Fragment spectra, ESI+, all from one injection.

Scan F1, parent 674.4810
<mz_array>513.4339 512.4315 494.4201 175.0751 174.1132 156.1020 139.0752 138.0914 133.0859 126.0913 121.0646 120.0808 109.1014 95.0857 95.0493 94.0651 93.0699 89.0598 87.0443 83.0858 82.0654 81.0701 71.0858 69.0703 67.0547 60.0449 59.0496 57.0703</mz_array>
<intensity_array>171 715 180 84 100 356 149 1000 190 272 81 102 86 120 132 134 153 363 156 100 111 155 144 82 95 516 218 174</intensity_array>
<annotation>"" "" "C28H57NNaO4+" "C11H11O2+" "C8H16NO3+" "C8H14NO2+" "C8H11O2+" "C8H12NO+" "" "C7H12NO+" "C8H9O+" "C8H10N+" "C8H13+" "C7H11+" "C6H7O+" "C6H8N+" "C7H9+" "" "C4H7O2+" "C6H11+" "C5H8N+" "C6H9+" "C5H11+" "C5H9+" "C5H7+" "C2H6NO+" "C3H7O+" "C4H9+"</annotation>
ID: Best ion formula, uncertain: C34H69NNaO10+. Another ion of the same compound would help confirm this. Confidence 0.53. Retention 5.1 min.

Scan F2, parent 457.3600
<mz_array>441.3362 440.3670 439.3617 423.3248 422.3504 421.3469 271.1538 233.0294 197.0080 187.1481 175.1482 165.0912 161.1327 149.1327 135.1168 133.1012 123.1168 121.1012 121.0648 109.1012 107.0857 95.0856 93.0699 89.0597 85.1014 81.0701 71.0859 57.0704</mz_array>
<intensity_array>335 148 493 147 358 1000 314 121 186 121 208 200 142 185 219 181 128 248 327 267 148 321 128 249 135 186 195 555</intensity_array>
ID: Small ions: 161.1327 C12H17+, 149.1327 C11H17+, 135.1168 C10H15+, 133.1012 C10H13+, 123.1168 C9H15+, 121.1012 C9H13+, 109.1012 C8H13+, 107.0857 C8H11+, 95.0856 C7H11+, 93.0699 C7H9+, 89.0597 C4H9O2+, 85.1014 C6H13+, 81.0701 C6H9+, 71.0859 C5H11+, 57.0704 C4H9+. Possible markers: 89.0597 (polyethylene glycol unit). Formula: undetermined. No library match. Retention 5.1 min.

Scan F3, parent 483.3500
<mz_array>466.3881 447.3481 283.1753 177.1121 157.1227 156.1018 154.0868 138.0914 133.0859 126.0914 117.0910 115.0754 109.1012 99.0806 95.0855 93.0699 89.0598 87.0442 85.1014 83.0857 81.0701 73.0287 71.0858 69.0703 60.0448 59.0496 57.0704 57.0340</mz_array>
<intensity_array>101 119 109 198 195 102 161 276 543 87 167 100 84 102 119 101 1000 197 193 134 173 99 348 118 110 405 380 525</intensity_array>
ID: Small ions: 157.1227 C9H17O2+, 154.0868 C8H12NO2+, 109.1012 C8H13+, 95.0855 C7H11+, 93.0699 C7H9+, 89.0598 C4H9O2+, 87.0442 C4H7O2+, 85.1014 C6H13+, 83.0857 C6H11+, 81.0701 C6H9+, 73.0287 C3H5O2+, 71.0858 C5H11+, 69.0703 C5H9+, 60.0448 C2H6NO+, 59.0496 C3H7O+, 57.0704 C4H9+, 57.0340 C3H5O+. Possible markers: 89.0598 (polyethylene glycol unit). Formula: undetermined. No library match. Retention 5.2 min.

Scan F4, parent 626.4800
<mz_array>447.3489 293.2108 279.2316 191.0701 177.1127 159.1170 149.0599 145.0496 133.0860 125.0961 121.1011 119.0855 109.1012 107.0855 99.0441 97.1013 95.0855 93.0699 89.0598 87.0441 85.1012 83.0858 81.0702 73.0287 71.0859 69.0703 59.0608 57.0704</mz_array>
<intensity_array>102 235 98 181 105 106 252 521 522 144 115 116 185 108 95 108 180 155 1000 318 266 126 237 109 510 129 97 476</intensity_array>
<annotation>"" "C18H29O3+" "C18H31O2+" "C11H11O3+" "C8H17O4+" "C12H15+" "C9H9O2+" "C6H9O4+" "C6H13O3+" "C8H13O+" "C9H13+" "C9H11+" "C8H13+" "C8H11+" "C5H7O2+" "C7H13+" "C7H11+" "C7H9+" "C4H9O2+" "C4H7O2+" "C6H13+" "C6H11+" "C6H9+" "C3H5O2+" "C5H11+" "C5H9+" "" "C4H9+"</annotation>
ID: Likely formula C32H64O10 ([M+NH4]+, ion C32H68NO10+). Likely class: Fatty Acyls. A better scan would help confirm this. Confidence 0.89. Retention 5.2 min.
Structure candidates for C32H64O10 [M+NH4]+, most likely first: CCCCCCCCCCCCCCCC(=O)OCCOCCOCCOCCOCCOCCOCCOCCO: 0.42; none of these: 0.58

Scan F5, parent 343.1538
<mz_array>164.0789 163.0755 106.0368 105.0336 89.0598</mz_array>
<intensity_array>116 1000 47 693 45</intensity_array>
<annotation>"" "C10H11O2+" "" "C7H5O+" ""</annotation>
ID: [M+H]+ of C20H22O5; best candidate, uncertain: Di(propylene glycol) dibenzoate, CC(COCC(C)OC(=O)c1ccccc1)OC(=O)c1ccccc1. Confidence 0.61. Retention 5.2 min.
Structure candidates for C20H22O5 [M+H]+, most likely first: Di(propylene glycol) dibenzoate, CC(COCC(C)OC(=O)c1ccccc1)OC(=O)c1ccccc1: 0.61; 2-(2-benzoyloxypropoxy)propyl benzoate, CC(COC(=O)c1ccccc1)OCC(C)OC(=O)c1ccccc1: 0.11; 3-(3-benzoyloxypropoxy)propyl benzoate, O=C(OCCCOCCCOC(=O)c1ccccc1)c1ccccc1: 0.10; 2-(1-benzoyloxypropan-2-yloxy)propyl benzoate, CC(COC(=O)c1ccccc1)OC(C)COC(=O)c1ccccc1: 0.09; none of these: 0.09

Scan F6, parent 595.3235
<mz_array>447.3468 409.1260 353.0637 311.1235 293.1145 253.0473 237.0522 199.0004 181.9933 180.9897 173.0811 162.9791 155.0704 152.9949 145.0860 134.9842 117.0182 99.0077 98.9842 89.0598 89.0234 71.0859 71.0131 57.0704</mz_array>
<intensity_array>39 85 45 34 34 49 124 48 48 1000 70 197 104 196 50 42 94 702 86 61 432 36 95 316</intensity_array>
<annotation>"" "C16H26O10P+" "C12H18O10P+" "" "" "C8H14O7P+" "C8H14O6P+" "C4H8O7P+" "" "C4H6O6P+" "C8H13O4+" "C4H4O5P+" "C8H11O3+" "C3H6O5P+" "C7H13O3+" "C3H4O4P+" "C4H5O4+" "C4H3O3+" "H4O4P+" "C4H9O2+" "C3H5O3+" "" "C3H3O2+" "C4H9+"</annotation>
ID: Best ion formula, uncertain: C28H52O11P+. Confidence 0.65. Retention 5.2 min.

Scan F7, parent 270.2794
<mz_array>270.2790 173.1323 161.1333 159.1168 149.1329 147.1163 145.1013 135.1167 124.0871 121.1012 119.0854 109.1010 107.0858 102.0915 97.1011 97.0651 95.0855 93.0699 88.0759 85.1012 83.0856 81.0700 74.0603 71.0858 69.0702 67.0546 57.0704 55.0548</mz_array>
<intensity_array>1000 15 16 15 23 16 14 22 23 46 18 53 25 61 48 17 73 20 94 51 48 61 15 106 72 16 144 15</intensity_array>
<annotation>"C17H36NO+ (precursor)" "" "" "" "" "" "" "C10H15+" "" "C9H13+" "" "C8H13+" "C8H11+" "C5H12NO+" "C7H13+" "C6H9O+" "C7H11+" "C7H9+" "C4H10NO+" "C6H13+" "C6H11+" "C6H9+" "C3H8NO+" "C5H11+" "C5H9+" "C5H7+" "C4H9+" "C4H7+"</annotation>
ID: Best ion formula, uncertain: C17H36NO+. Confidence 0.84. Retention 5.2 min.

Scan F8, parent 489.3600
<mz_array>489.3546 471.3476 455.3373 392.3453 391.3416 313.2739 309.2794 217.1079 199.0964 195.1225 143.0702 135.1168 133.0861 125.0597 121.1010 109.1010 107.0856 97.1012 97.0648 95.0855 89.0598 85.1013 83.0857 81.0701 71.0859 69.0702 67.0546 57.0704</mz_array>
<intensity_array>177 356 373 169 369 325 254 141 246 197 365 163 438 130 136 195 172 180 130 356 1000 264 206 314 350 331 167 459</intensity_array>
<annotation>"C30H49O5+ (precursor)" "C30H47O4+" "" "" "" "C19H37O3+" "C20H37O2+" "C10H17O5+" "C10H15O4+" "C8H19O5+" "C7H11O3+" "C10H15+" "" "C7H9O2+" "C9H13+" "C8H13+" "C8H11+" "C7H13+" "C6H9O+" "C7H11+" "" "C6H13+" "C6H11+" "C6H9+" "C5H11+" "C5H9+" "C5H7+" "C4H9+"</annotation>
ID: Best ion formula, uncertain: C30H49O5+. A better scan would help confirm this. Confidence 0.88. Retention 5.2 min.

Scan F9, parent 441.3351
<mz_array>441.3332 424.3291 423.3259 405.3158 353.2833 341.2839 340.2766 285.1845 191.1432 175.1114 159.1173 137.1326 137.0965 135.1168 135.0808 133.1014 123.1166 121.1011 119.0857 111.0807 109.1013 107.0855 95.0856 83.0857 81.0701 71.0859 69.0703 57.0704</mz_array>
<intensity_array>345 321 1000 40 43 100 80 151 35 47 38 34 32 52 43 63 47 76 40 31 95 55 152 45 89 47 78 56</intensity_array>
<annotation>"C29H45O3+ (precursor)" "" "C29H43O2+" "C29H41O+" "C25H37O+" "C24H37O+" "" "C19H25O2+" "" "C12H15O+" "" "" "" "C10H15+" "C9H11O+" "C10H13+" "C9H15+" "C9H13+" "C9H11+" "" "C8H13+" "C8H11+" "C7H11+" "C6H11+" "C6H9+" "C5H11+" "C5H9+" "C4H9+"</annotation>
ID: Likely formula C29H44O3 ([M+H]+, ion C29H45O3+). Confidence 0.87. Retention 5.2 min.

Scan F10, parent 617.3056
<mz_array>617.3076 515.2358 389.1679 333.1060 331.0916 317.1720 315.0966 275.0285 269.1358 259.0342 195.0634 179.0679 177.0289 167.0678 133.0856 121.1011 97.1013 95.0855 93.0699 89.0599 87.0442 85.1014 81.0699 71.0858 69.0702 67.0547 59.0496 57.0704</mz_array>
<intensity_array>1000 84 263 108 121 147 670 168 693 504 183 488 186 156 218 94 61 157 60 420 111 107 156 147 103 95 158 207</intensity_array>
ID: Small ions: 121.1011 C9H13+, 97.1013 C7H13+, 95.0855 C7H11+, 93.0699 C7H9+, 89.0599 C4H9O2+, 87.0442 C4H7O2+, 85.1014 C6H13+, 81.0699 C6H9+, 71.0858 C5H11+, 69.0702 C5H9+, 67.0547 C5H7+, 59.0496 C3H7O+, 57.0704 C4H9+. Possible markers: 89.0599 (polyethylene glycol unit). Formula: undetermined. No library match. Retention 5.2 min.

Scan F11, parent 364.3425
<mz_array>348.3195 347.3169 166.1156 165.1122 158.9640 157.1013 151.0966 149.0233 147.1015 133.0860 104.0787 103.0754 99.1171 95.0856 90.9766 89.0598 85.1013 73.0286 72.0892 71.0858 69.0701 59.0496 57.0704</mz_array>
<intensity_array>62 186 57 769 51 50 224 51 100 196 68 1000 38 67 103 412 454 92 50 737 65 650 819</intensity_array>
<annotation>"" "C20H43O4+" "" "C7H17O4+" "" "" "C6H15O4+" "" "C7H15O3+" "" "" "C5H11O2+" "" "C7H11+" "" "" "C6H13+" "C3H5O2+" "" "C5H11+" "C5H9+" "C3H7O+" "C4H9+"</annotation>
ID: Tentatively 1-[2-[2-(2-methoxyethoxy)ethoxy]ethoxy]tridecane, CCCCCCCCCCCCCOCCOCCOCCOC or a related isomer (C20H42O4, [M+NH4]+). Likely class: Organooxygen compounds. Confidence 0.61. Retention 5.2 min.
Structure candidates for C20H42O4 [M+NH4]+, most likely first: 1-[2-[2-(2-methoxyethoxy)ethoxy]ethoxy]tridecane, CCCCCCCCCCCCCOCCOCCOCCOC: 0.61; 2-[2-(2-tetradecoxyethoxy)ethoxy]ethanol, CCCCCCCCCCCCCCOCCOCCOCCO: 0.05; none of these: 0.34

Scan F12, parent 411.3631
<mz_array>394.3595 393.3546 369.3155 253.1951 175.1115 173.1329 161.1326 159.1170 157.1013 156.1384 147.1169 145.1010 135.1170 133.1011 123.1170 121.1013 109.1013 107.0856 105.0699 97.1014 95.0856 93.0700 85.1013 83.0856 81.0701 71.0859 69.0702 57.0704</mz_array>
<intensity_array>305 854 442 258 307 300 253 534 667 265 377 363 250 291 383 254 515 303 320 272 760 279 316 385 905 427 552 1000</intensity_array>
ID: Precursor loses H2O to 393.3546, C3H6 to 369.3155. Small ions: 173.1329 C13H17+, 161.1326 C12H17+, 159.1170 C12H15+, 157.1013 C12H13+, 147.1169 C11H15+, 145.1010 C11H13+, 135.1170 C10H15+, 133.1011 C10H13+, 123.1170 C9H15+, 121.1013 C9H13+, 109.1013 C8H13+, 107.0856 C8H11+, 105.0699 C8H9+, 97.1014 C7H13+, 95.0856 C7H11+, 93.0700 C7H9+, 85.1013 C6H13+, 83.0856 C6H11+, 81.0701 C6H9+, 71.0859 C5H11+, 69.0702 C5H9+, 57.0704 C4H9+. Formula: undetermined. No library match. Retention 5.2 min.

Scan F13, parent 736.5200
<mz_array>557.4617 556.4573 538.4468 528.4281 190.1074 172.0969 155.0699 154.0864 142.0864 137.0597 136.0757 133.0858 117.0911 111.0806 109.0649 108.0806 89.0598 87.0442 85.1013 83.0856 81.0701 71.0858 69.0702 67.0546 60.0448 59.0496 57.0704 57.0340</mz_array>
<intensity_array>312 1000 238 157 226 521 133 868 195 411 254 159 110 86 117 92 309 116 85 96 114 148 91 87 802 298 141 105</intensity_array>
<annotation>"" "C32H62NO6+" "C32H60NO5+" "C30H58NO6+" "C8H16NO4+" "C8H14NO3+" "C8H11O3+" "C8H12NO2+" "C7H12NO2+" "C8H9O2+" "C8H10NO+" "C6H13O3+" "C6H13O2+" "C7H11O+" "C7H9O+" "C7H10N+" "C4H9O2+" "C4H7O2+" "C6H13+" "C6H11+" "C6H9+" "C5H11+" "C5H9+" "C5H7+" "C2H6NO+" "C3H7O+" "C4H9+" "C3H5O+"</annotation>
ID: Best ion formula, uncertain: C38H74NO12+. Confidence 0.51. Retention 5.2 min.

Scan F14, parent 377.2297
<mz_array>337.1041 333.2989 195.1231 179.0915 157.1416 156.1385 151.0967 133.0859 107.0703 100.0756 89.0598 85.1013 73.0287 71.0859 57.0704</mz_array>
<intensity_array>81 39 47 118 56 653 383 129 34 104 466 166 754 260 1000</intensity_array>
<annotation>"" "" "C8H19O5+" "C7H15O5+" "" "" "C6H15O4+" "" "" "" "" "C6H13+" "C3H5O2+" "C5H11+" "C4H9+"</annotation>
ID: Best ion formula, uncertain: C22H33O5+. Possibly formed in the source. Confidence 0.58. Retention 5.2 min.

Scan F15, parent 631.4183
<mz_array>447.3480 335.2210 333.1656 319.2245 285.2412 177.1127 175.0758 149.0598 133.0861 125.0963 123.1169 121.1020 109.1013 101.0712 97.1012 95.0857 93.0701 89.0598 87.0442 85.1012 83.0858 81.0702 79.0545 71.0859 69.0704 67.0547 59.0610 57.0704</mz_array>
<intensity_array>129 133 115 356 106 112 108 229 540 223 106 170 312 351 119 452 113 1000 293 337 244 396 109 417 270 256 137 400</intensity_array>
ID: Small ions: 123.1169 C9H15+, 121.1020 C9H13+, 109.1013 C8H13+, 101.0712 C4H9N2O+, 97.1012 C7H13+, 95.0857 C7H11+, 93.0701 C7H9+, 89.0598 C4H9O2+, 87.0442 C4H7O2+, 85.1012 C6H13+, 83.0858 C6H11+, 81.0702 C6H9+, 79.0545 C6H7+, 71.0859 C5H11+, 69.0704 C5H9+, 67.0547 C5H7+, 59.0610 C2H7N2+, 57.0704 C4H9+. Possible markers: 89.0598 (polyethylene glycol unit). Formula: undetermined. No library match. Retention 5.2 min.

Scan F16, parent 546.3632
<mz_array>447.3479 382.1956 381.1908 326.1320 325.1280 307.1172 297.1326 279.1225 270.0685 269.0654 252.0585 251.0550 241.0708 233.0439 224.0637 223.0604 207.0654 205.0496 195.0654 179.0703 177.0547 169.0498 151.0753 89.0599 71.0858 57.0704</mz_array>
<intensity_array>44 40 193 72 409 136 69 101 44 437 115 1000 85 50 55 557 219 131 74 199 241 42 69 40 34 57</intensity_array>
<annotation>"" "" "" "" "" "" "C15H21O6+" "C15H19O5+" "" "C12H13O7+" "" "C12H11O6+" "C11H13O6+" "C12H9O5+" "" "C11H11O5+" "C11H11O4+" "C11H9O4+" "C10H11O4+" "C10H11O3+" "C10H9O3+" "C8H9O4+" "C9H11O2+" "" "" "C4H9+"</annotation>
ID: Likely formula C28H48O9 ([M+NH4]+, ion C28H52NO9+). Confidence 0.88. Retention 5.2 min.

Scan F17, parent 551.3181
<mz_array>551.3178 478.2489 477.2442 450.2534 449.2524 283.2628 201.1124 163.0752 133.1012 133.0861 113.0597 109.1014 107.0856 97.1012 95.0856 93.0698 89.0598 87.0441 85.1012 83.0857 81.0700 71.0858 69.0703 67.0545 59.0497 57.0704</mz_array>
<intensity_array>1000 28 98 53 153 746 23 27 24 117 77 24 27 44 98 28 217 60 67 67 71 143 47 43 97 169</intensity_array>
<annotation>"C28H48NaO9+ (precursor)" "" "C24H38NaO8+" "" "" "C18H35O2+" "" "" "" "C6H13O3+" "C6H9O2+" "" "" "C7H13+" "C7H11+" "" "C4H9O2+" "C4H7O2+" "C6H13+" "C6H11+" "C6H9+" "C5H11+" "C5H9+" "C5H7+" "C3H7O+" "C4H9+"</annotation>
ID: Likely formula C28H48O9 ([M+Na]+, ion C28H48NaO9+). Confidence 0.74. Retention 5.2 min.

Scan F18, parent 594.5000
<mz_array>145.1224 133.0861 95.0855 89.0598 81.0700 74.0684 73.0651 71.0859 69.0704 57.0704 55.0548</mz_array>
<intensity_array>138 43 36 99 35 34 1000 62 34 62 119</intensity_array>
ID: Small ions: 89.0598 C4H9O2+, 73.0651 C4H9O+, 71.0859 C5H11+, 57.0704 C4H9+, 55.0548 C4H7+. Tentative formulas, best first: C36H69NO3P+ (score 0.10, explains 89%); C38H64N3O2+ (score 0.08, explains 89%). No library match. Retention 5.2 min.

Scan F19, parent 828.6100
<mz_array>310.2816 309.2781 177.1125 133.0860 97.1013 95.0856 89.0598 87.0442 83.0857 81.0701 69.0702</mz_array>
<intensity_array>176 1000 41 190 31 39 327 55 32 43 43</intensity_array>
<annotation>"" "C20H37O2+" "C8H17O4+" "C6H13O3+" "" "" "C4H9O2+" "C4H7O2+" "" "C6H9+" "C5H9+"</annotation>
ID: Tentatively CCCCCCCCC=CCCCCCCCC(=O)OCCOCCOCCOCCOCCOCCOCCOCCOCCOCCOCCOCCO or a related isomer (C42H82O14, [M+NH4]+). Confidence 0.69. Retention 5.2 min.
Structure candidates for C42H82O14 [M+NH4]+, most likely first: CCCCCCCCC=CCCCCCCCC(=O)OCCOCCOCCOCCOCCOCCOCCOCCOCCOCCOCCOCCO: 0.69; none of these: 0.31

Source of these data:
Species: Homo sapiens
MS platform: Q Exactive
Study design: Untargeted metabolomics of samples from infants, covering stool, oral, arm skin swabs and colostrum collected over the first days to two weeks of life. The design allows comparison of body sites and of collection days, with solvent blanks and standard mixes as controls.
Time: day 3
Method: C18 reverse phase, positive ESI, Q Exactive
Extract: ethanol-water (9:1)
Material: arm skin swab
Keywords: SEED, untargeted metabolomics, fecal
